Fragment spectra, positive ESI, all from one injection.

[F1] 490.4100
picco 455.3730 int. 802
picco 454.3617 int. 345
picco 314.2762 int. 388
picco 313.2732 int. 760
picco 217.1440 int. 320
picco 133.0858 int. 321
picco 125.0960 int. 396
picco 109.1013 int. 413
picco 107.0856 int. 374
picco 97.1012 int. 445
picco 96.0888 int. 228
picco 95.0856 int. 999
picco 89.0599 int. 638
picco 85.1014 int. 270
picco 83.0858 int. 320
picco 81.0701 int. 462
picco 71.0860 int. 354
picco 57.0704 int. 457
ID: Ion formula probably C27H56NO6+. Eluted at 351 s.
Annotated peaks: 57.0704 = C4H9+; 71.0860 = C5H11+; 81.0701 = C6H9+; 83.0858 = C6H11+; 85.1014 = C6H13+; 95.0856 = C7H11+; 97.1012 = C7H13+; 107.0856 = C8H11+; 109.1013 = C8H13+; 217.1440 = C11H21O4+; 313.2732 = C19H37O3+; 455.3730 = C27H51O5+ (loss of H2O + NH3)

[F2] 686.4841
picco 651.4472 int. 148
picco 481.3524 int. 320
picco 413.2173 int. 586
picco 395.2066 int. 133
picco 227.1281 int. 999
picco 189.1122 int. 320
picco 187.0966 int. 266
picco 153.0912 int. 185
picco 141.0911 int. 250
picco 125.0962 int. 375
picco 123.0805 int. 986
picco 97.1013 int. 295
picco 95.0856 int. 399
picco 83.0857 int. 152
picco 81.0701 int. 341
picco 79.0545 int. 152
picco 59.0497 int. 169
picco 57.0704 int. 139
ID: Ion formula probably C37H68NO10+. Eluted at 351 s.
Annotated peaks: 57.0704 = C4H9+; 59.0497 = C3H7O+; 79.0545 = C6H7+; 81.0701 = C6H9+; 83.0857 = C6H11+; 95.0856 = C7H11+; 97.1013 = C7H13+; 141.0911 = C8H13O2+; 153.0912 = C9H13O2+; 187.0966 = C9H15O4+; 189.1122 = C9H17O4+; 227.1281 = C12H19O4+; 413.2173 = C21H33O8+; 481.3524 = C28H49O6+; 651.4472 = C37H63O9+ (loss of H2O + NH3)

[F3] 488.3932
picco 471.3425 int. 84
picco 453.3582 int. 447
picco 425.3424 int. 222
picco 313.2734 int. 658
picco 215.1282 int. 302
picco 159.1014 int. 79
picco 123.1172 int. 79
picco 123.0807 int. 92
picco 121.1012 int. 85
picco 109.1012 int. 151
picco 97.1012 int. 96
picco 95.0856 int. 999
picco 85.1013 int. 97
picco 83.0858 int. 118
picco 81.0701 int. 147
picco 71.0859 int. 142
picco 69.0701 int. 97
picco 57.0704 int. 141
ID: Ion formula probably C27H54NO6+. Eluted at 352 s.
Annotated peaks: 57.0704 = C4H9+; 69.0701 = C5H9+; 71.0859 = C5H11+; 81.0701 = C6H9+; 83.0858 = C6H11+; 85.1013 = C6H13+; 95.0856 = C7H11+; 97.1012 = C7H13+; 109.1012 = C8H13+; 123.1172 = C9H15+; 159.1014 = C8H15O3+; 215.1282 = C11H19O4+; 313.2734 = C19H37O3+; 453.3582 = C27H49O5+ (loss of H2O + NH3)

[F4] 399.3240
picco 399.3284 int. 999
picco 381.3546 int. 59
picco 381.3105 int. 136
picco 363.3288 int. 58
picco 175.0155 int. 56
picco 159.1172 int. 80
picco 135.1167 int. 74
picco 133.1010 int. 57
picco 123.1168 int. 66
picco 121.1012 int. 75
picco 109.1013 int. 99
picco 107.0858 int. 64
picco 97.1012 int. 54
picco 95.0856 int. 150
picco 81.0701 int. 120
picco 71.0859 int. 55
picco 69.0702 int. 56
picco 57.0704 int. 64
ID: Ion formula probably C27H43O2+. Eluted at 353 s.
Structure candidates for C27H44O3 [M+H-H2O]+, most likely first: Secalciferol, C=C1CCC(O)CC1=CC=C1CCCC2(C)C1CCC2C(C)CCC(O)C(C)(C)O (7%); Calcitriol, C=C1C(=CC=C2CCCC3(C)C2CCC3C(C)CCCC(C)(C)O)CC(O)CC1O (4%); none of these (89%)
Annotated peaks: 57.0704 = C4H9+; 69.0702 = C5H9+; 71.0859 = C5H11+; 81.0701 = C6H9+; 95.0856 = C7H11+; 97.1012 = C7H13+; 107.0858 = C8H11+; 109.1013 = C8H13+; 123.1168 = C9H15+; 135.1167 = C10H15+; 159.1172 = C12H15+; 399.3284 = C27H43O2+ precursor

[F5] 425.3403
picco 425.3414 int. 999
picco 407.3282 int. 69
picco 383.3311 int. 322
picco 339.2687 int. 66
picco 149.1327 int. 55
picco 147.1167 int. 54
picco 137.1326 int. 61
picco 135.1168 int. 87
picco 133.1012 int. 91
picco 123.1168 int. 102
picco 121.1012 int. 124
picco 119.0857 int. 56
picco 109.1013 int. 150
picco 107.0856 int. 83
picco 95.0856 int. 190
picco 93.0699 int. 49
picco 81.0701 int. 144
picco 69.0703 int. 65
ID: Composition C29H45O2+; not identified further. Likely class: Steroids and steroid derivatives. This scan alone may not settle the call. Eluted at 353 s.
Annotated peaks: 69.0703 = C5H9+; 81.0701 = C6H9+; 93.0699 = C7H9+; 95.0856 = C7H11+; 107.0856 = C8H11+; 109.1013 = C8H13+; 119.0857 = C9H11+; 123.1168 = C9H15+; 135.1168 = C10H15+; 137.1326 = C10H17+; 147.1167 = C11H15+; 149.1327 = C11H17+; 339.2687 = C24H35O+ (loss of C5H10O); 383.3311 = C27H43O+ (loss of C2H2O); 425.3414 = C29H45O2+ precursor

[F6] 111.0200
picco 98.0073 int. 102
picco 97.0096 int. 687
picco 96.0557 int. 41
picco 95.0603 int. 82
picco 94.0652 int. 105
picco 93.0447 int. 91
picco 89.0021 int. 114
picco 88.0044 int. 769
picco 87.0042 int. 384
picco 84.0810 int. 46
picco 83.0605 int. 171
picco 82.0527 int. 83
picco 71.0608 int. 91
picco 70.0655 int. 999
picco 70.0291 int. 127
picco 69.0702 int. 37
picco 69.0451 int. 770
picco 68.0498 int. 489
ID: No confident formula. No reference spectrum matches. Eluted at 354 s.

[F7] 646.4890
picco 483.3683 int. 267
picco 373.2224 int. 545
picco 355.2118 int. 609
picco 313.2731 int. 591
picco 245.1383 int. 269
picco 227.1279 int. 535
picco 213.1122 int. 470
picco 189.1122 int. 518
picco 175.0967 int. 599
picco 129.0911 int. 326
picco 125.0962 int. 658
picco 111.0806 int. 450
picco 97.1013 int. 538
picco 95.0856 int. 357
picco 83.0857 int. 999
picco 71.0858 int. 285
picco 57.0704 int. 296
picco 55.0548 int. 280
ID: Ion formula probably C35H68NO9+. Eluted at 354 s.
Annotated peaks: 55.0548 = C4H7+; 57.0704 = C4H9+; 71.0858 = C5H11+; 83.0857 = C6H11+; 95.0856 = C7H11+; 97.1013 = C7H13+; 111.0806 = C7H11O+; 129.0911 = C7H13O2+; 175.0967 = C8H15O4+; 189.1122 = C9H17O4+; 213.1122 = C11H17O4+; 227.1279 = C12H19O4+; 245.1383 = C12H21O5+; 313.2731 = C19H37O3+; 355.2118 = C19H31O6+; 373.2224 = C19H33O7+; 483.3683 = C28H51O6+

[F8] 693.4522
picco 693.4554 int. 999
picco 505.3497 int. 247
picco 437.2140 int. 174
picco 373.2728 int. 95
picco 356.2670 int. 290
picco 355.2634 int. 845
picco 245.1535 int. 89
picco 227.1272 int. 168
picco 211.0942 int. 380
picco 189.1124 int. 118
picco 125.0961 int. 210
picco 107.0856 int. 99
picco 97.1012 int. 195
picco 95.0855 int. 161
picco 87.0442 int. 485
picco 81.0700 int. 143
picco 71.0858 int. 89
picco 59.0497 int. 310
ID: Ion formula probably C37H66NaO10+. Eluted at 354 s.
Annotated peaks: 59.0497 = C3H7O+; 71.0858 = C5H11+; 81.0700 = C6H9+; 87.0442 = C4H7O2+; 95.0855 = C7H11+; 97.1012 = C7H13+; 107.0856 = C8H11+; 189.1124 = C9H17O4+; 211.0942 = C9H16NaO4+; 227.1272 = C12H19O4+; 245.1535 = C16H21O2+; 355.2634 = C24H35O2+; 437.2140 = C21H34NaO8+; 505.3497 = C28H50NaO6+; 693.4554 = C37H66NaO10+ precursor

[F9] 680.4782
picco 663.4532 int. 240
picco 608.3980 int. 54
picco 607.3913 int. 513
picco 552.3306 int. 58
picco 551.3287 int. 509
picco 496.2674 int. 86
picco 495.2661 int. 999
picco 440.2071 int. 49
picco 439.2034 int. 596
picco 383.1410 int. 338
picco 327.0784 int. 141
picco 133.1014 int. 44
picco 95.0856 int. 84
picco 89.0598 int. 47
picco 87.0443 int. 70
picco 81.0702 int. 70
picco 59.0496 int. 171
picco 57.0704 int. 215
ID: [M+NH4]+ of C42H63O4P, probably Tris(2,4-di-tert-butylphenyl)phosphate, CC(C)(C)c1ccc(OP(=O)(Oc2ccc(C(C)(C)C)cc2C(C)(C)C)Oc2ccc(C(C)(C)C)cc2C(C)(C)C)c(C(C)(C)C)c1. Likely class: Organic phosphoric acids and derivatives. Eluted at 356 s.
Structure candidates for C42H63O4P [M+NH4]+, most likely first: Tris(2,4-di-tert-butylphenyl)phosphate, CC(C)(C)c1ccc(OP(=O)(Oc2ccc(C(C)(C)C)cc2C(C)(C)C)Oc2ccc(C(C)(C)C)cc2C(C)(C)C)c(C(C)(C)C)c1 (83%); none of these (17%)
Annotated peaks: 57.0704 = C4H9+ from *C(C)(C)C; 59.0496 = C3H7O+; 81.0702 = C6H9+; 95.0856 = C7H11+; 327.0784 = C18H16O4P+; 383.1410 = C22H24O4P+; 439.2034 = C26H32O4P+; 495.2661 = C30H40O4P+; 551.3287 = C34H48O4P+; 607.3913 = C38H56O4P+ (loss of C4H11N); 663.4532 = C42H64O4P+ (loss of NH3)

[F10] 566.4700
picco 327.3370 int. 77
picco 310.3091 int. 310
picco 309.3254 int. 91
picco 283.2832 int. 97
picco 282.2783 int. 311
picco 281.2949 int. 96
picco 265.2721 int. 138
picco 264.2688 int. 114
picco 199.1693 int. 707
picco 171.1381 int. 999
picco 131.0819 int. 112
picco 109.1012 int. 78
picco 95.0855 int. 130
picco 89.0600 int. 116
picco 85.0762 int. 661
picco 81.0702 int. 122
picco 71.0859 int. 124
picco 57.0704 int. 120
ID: By mass alone: 131.0819 C5H11N2O2+, 109.1012 C8H13+, 95.0855 C7H11+, 89.0600 C4H9O2+, 85.0762 C4H9N2+, 81.0702 C6H9+, 71.0859 C5H11+, 57.0704 C4H9+. No confident formula. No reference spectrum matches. Eluted at 356 s.

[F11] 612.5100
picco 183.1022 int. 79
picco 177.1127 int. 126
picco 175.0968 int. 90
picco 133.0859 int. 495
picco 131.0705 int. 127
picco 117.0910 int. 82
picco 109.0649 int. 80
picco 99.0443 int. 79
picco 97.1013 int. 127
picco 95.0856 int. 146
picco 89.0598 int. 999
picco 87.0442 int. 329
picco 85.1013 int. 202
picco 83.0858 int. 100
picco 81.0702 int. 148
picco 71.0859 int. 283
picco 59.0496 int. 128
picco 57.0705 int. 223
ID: By mass alone: 131.0705 C6H11O3+, 109.0649 C7H9O+, 99.0443 C5H7O2+, 97.1013 C7H13+, 95.0856 C7H11+, 89.0598 C4H9O2+, 87.0442 C4H7O2+, 85.1013 C6H13+, 83.0858 C6H11+, 81.0702 C6H9+, 71.0859 C5H11+, 59.0496 C3H7O+, 57.0705 C4H9+. Possible markers: 89.0598 (polyethylene glycol unit). No confident formula. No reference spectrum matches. Eluted at 357 s.

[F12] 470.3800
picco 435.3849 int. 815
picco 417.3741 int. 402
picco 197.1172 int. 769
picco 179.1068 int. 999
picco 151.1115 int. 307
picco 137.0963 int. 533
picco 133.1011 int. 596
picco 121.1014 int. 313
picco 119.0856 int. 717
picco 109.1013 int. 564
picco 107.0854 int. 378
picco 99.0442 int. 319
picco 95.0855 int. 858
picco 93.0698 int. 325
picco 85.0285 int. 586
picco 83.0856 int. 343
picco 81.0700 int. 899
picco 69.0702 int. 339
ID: By mass alone: 137.0963 C9H13O+, 119.0856 C9H11+, 109.1013 C8H13+, 107.0854 C8H11+, 99.0442 C5H7O2+, 95.0855 C7H11+, 93.0698 C7H9+, 85.0285 C4H5O2+, 83.0856 C6H11+, 81.0700 C6H9+, 69.0702 C5H9+. No confident formula. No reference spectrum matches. Eluted at 357 s.

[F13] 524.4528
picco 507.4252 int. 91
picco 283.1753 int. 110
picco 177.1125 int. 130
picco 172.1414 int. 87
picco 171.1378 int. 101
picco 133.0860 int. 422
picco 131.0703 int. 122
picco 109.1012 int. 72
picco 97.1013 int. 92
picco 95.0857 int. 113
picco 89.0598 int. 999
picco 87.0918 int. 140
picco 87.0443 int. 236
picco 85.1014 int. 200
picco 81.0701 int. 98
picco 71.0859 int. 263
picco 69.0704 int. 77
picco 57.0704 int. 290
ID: C28H62NO7+; most likely C28H58O7 as [M+NH4]+. No structure assigned. Eluted at 358 s.
Structure candidates for C28H58O7 [M+NH4]+, most likely first: CCCCCCCCCCCCCCCCOCCOCCOCCOCCOCCOCCO (20%); CCCCCCCCCCCCCCCCOCC(COCCOCCOCCOCCO)OC (in silico) (4%); none of these (76%)
Annotated peaks: 57.0704 = C4H9+; 69.0704 = C5H9+; 71.0859 = C5H11+; 81.0701 = C6H9+; 85.1014 = C6H13+; 87.0443 = C4H7O2+; 95.0857 = C7H11+; 97.1013 = C7H13+; 109.1012 = C8H13+; 131.0703 = C6H11O3+; 171.1378 = C10H19O2+; 283.1753 = C12H27O7+; 507.4252 = C28H59O7+ (loss of NH3)

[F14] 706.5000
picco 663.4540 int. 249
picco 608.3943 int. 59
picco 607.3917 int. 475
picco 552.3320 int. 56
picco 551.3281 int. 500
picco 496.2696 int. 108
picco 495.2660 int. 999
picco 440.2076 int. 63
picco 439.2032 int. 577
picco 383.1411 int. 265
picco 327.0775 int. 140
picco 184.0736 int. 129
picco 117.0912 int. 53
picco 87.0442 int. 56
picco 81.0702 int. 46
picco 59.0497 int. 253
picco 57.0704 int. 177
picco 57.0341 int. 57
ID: By mass alone: 117.0912 C6H13O2+, 87.0442 C4H7O2+, 59.0497 C3H7O+, 57.0704 C4H9+, 57.0341 C3H5O+. No confident formula. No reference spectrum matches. Eluted at 358 s.

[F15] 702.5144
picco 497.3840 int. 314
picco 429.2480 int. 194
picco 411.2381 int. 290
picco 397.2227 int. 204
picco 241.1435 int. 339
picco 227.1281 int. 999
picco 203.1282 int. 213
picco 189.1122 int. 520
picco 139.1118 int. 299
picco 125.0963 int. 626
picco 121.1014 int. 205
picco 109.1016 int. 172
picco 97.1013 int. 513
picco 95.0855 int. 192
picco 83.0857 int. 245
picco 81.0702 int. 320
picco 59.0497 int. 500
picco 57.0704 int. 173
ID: Ion formula probably C38H72NO10+. Eluted at 358 s.
Annotated peaks: 57.0704 = C4H9+; 59.0497 = C3H7O+; 81.0702 = C6H9+; 83.0857 = C6H11+; 95.0855 = C7H11+; 97.1013 = C7H13+; 109.1016 = C8H13+; 139.1118 = C9H15O+; 189.1122 = C9H17O4+; 203.1282 = C10H19O4+; 227.1281 = C12H19O4+; 241.1435 = C13H21O4+; 429.2480 = C22H37O8+; 497.3840 = C29H53O6+

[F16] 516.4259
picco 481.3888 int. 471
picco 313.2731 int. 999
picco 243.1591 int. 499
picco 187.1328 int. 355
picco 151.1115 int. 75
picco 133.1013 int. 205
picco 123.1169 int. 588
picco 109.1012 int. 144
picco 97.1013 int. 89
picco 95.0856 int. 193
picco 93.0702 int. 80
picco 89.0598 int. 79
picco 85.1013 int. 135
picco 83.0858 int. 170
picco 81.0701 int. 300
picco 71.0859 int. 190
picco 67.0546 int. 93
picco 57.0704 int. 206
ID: Ion formula probably C29H58NO6+. Eluted at 358 s.
Annotated peaks: 57.0704 = C4H9+; 67.0546 = C5H7+; 71.0859 = C5H11+; 81.0701 = C6H9+; 83.0858 = C6H11+; 85.1013 = C6H13+; 93.0702 = C7H9+; 95.0856 = C7H11+; 97.1013 = C7H13+; 109.1012 = C8H13+; 123.1169 = C9H15+; 151.1115 = C10H15O+; 187.1328 = C10H19O3+; 243.1591 = C13H23O4+; 313.2731 = C19H37O3+; 481.3888 = C29H53O5+ (loss of H2O + NH3)

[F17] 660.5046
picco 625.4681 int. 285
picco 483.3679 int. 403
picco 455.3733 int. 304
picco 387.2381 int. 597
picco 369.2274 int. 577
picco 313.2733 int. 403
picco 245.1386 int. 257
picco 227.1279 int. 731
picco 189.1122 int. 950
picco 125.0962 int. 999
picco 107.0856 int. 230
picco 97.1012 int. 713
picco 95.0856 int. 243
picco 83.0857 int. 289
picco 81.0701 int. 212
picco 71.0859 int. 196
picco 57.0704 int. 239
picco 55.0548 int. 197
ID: Ion formula probably C36H70NO9+. Eluted at 358 s.
Annotated peaks: 55.0548 = C4H7+; 57.0704 = C4H9+; 71.0859 = C5H11+; 81.0701 = C6H9+; 83.0857 = C6H11+; 95.0856 = C7H11+; 97.1012 = C7H13+; 107.0856 = C8H11+; 189.1122 = C9H17O4+; 227.1279 = C12H19O4+; 245.1386 = C12H21O5+; 313.2733 = C19H37O3+; 387.2381 = C20H35O7+; 455.3733 = C27H51O5+; 483.3679 = C28H51O6+; 625.4681 = C36H65O8+ (loss of H2O + NH3)

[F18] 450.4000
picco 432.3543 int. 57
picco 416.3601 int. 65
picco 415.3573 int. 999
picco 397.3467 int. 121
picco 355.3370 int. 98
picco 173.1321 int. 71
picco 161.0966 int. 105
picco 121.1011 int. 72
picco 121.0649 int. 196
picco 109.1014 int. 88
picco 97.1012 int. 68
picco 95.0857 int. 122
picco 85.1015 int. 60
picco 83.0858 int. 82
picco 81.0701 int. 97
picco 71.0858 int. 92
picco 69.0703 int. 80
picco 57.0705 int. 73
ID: By mass alone: 173.1321 C13H17+, 121.0649 C8H9O+, 109.1014 C8H13+, 97.1012 C7H13+, 95.0857 C7H11+, 85.1015 C6H13+, 83.0858 C6H11+, 81.0701 C6H9+, 71.0858 C5H11+, 69.0703 C5H9+, 57.0705 C4H9+. No confident formula. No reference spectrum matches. Eluted at 359 s.

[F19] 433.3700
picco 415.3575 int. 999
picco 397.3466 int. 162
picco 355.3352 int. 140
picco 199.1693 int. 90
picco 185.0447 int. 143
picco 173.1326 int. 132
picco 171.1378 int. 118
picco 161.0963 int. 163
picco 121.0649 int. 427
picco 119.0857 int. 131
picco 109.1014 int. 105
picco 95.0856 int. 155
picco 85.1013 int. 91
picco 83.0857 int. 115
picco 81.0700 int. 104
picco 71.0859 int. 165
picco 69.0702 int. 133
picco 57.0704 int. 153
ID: Ion formula probably C28H49O3+. This ion alone may not settle the call. Eluted at 361 s.
Annotated peaks: 57.0704 = C4H9+; 69.0702 = C5H9+; 71.0859 = C5H11+; 81.0700 = C6H9+; 83.0857 = C6H11+; 85.1013 = C6H13+; 95.0856 = C7H11+; 109.1014 = C8H13+; 119.0857 = C9H11+; 121.0649 = C8H9O+; 161.0963 = C11H13O+; 171.1378 = C10H19O2+; 173.1326 = C13H17+; 199.1693 = C12H23O2+; 355.3352 = C26H43+ (loss of C2H6O3); 397.3466 = C28H45O+ (loss of 2 H2O); 415.3575 = C28H47O2+ (loss of H2O)

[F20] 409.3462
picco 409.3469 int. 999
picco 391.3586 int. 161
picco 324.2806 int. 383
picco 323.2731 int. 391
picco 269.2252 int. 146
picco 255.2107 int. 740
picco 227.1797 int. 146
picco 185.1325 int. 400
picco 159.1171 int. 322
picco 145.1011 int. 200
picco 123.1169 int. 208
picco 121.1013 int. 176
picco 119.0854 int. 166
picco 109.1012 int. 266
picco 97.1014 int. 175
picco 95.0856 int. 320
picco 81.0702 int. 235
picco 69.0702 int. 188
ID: Ion formula probably C29H45O+. Eluted at 361 s.
Annotated peaks: 69.0702 = C5H9+; 81.0702 = C6H9+; 95.0856 = C7H11+; 97.1014 = C7H13+; 109.1012 = C8H13+; 119.0854 = C9H11+; 123.1169 = C9H15+; 145.1011 = C11H13+; 159.1171 = C12H15+; 185.1325 = C14H17+; 227.1797 = C17H23+; 255.2107 = C19H27+; 269.2252 = C20H29+; 323.2731 = C24H35+ (loss of C5H10O); 324.2806 = C24H36+•; 409.3469 = C29H45O+ precursor

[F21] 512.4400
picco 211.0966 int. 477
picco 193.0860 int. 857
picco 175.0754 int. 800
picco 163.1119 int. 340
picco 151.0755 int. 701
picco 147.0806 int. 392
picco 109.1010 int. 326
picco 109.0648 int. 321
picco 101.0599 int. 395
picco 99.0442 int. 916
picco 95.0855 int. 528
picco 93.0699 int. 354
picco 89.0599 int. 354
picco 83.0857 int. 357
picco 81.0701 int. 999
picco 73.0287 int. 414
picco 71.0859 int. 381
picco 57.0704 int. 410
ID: By mass alone: 163.1119 C11H15O+, 109.1010 C8H13+, 109.0648 C7H9O+, 101.0599 C5H9O2+, 99.0442 C5H7O2+, 95.0855 C7H11+, 93.0699 C7H9+, 89.0599 C4H9O2+, 83.0857 C6H11+, 81.0701 C6H9+, 73.0287 C3H5O2+, 71.0859 C5H11+, 57.0704 C4H9+. Possible markers: 89.0599 (polyethylene glycol unit). No confident formula. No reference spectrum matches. Eluted at 362 s.

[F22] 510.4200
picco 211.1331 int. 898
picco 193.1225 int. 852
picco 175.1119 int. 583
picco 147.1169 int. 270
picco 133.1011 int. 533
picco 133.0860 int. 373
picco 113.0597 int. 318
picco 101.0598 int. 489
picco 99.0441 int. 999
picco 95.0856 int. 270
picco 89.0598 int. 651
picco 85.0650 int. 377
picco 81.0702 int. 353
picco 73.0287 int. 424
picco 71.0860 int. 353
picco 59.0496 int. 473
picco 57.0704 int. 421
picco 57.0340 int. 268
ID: By mass alone: 147.1169 C11H15+, 101.0598 C5H9O2+, 99.0441 C5H7O2+, 95.0856 C7H11+, 89.0598 C4H9O2+, 85.0650 C5H9O+, 81.0702 C6H9+, 73.0287 C3H5O2+, 71.0860 C5H11+, 59.0496 C3H7O+, 57.0704 C4H9+, 57.0340 C3H5O+. Possible markers: 89.0598 (polyethylene glycol unit). No confident formula. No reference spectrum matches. Eluted at 363 s.

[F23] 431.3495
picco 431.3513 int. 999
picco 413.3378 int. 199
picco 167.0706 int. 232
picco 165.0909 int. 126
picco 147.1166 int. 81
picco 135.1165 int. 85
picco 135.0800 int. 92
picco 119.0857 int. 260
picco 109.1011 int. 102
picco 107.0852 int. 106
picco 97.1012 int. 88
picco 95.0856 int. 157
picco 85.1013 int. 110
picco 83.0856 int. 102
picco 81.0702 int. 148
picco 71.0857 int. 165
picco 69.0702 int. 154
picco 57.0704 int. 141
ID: C28H47O3+; most likely C28H46O3 as [M+H]+. No structure assigned. Eluted at 364 s.
Annotated peaks: 57.0704 = C4H9+; 69.0702 = C5H9+; 71.0857 = C5H11+; 81.0702 = C6H9+; 83.0856 = C6H11+; 85.1013 = C6H13+; 95.0856 = C7H11+; 97.1012 = C7H13+; 107.0852 = C8H11+; 109.1011 = C8H13+; 119.0857 = C9H11+; 135.0800 = C9H11O+; 135.1165 = C10H15+; 147.1166 = C11H15+; 165.0909 = C10H13O2+; 167.0706 = C9H11O3+; 431.3513 = C28H47O3+ precursor

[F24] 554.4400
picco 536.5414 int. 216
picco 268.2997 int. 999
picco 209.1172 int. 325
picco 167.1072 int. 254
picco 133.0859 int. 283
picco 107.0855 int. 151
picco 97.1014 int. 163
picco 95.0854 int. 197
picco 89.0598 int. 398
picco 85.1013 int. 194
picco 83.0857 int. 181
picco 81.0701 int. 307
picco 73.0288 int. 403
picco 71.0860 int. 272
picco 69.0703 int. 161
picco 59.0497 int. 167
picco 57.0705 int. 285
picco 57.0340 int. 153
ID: Ion formula probably C32H60NO6+. This ion alone may not settle the call. Eluted at 365 s.
Annotated peaks: 57.0340 = C3H5O+; 57.0705 = C4H9+; 59.0497 = C3H7O+; 69.0703 = C5H9+; 71.0860 = C5H11+; 73.0288 = C3H5O2+; 81.0701 = C6H9+; 83.0857 = C6H11+; 85.1013 = C6H13+; 95.0854 = C7H11+; 97.1014 = C7H13+; 107.0855 = C8H11+; 167.1072 = C10H15O2+; 209.1172 = C12H17O3+; 268.2997 = C18H38N+

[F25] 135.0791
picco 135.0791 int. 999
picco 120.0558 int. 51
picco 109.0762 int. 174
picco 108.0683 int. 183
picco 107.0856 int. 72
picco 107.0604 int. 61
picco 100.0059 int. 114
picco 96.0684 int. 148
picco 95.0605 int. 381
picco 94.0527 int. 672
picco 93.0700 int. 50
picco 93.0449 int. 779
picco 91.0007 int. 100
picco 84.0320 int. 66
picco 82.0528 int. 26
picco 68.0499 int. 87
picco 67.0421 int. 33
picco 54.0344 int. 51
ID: Precursor loses HCN to 108.0683. By mass alone: 107.0856 C8H11+, 107.0604 C6H7N2+, 95.0605 C5H7N2+, 93.0700 C7H9+, 93.0449 C5H5N2+, 68.0499 C4H6N+. No confident formula. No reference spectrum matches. Eluted at 366 s.

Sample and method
Species: Homo sapiens
Acquired on: Q Exactive
Sample metadata: method: C18 positive ESI, Q Exactive; clinical group: healthy; extract: ethanol-water (9:1); material: arm skin
Data set: Amerindians UrbanizationGradient
MassIVE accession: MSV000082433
